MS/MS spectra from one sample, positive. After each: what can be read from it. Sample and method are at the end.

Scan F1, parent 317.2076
84.081	999	C5H10N+
85.040	290	C3H5N2O+
129.102	587	C6H13N2O+
130.086	297	C6H12NO2+
147.113	226	C6H15N2O2+
194.058	202
209.082	217
281.187	207	C15H25N2O3+
312.328	130
317.208	809	precursor
What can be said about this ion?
Tentative composition C15H29N2O5+. Likely class: Carboxylic acids and derivatives. RT = 2.2 min.
Chance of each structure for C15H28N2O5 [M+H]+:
9-[[(1S)-5-amino-1-carboxypentyl]amino]-9-oxononanoic acid, NCCCCC(NC(=O)CCCCCCCC(=O)O)C(=O)O (in silico): 0.15
other: 0.85

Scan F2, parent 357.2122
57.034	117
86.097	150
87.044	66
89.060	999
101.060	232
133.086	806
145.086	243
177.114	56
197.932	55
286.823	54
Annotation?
Low-mass fragments fit 145.086 C7H13O3+, 133.086 C6H13O3+, 101.060 C5H9O2+, 89.060 C4H9O2+, 87.044 C4H7O2+, 86.097 C5H12N+, 57.034 C3H5O+. Possible markers: 133.086 (polyethylene glycol unit), 89.060 (polyethylene glycol unit). RT = 2.0 min

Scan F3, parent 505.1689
78.080	75
97.101	274	C7H13+
107.086	70	C8H11+
125.096	429	C8H13O+
171.102	167	C9H15O3+
189.112	422	C9H17O4+
245.139	999	C12H21O5+
245.162	89
312.317	118
312.349	63
Annotation?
A weak lead: LPI 9:1;O2, C18H33O14P, [M+H]+. RT = 2.1 min

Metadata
Source: Homo sapiens
Acquired on: Q Exactive
Material: skin swab
Project: Pharm vs Control Skin study
Tags: Skin, Metabolomics, Drugs
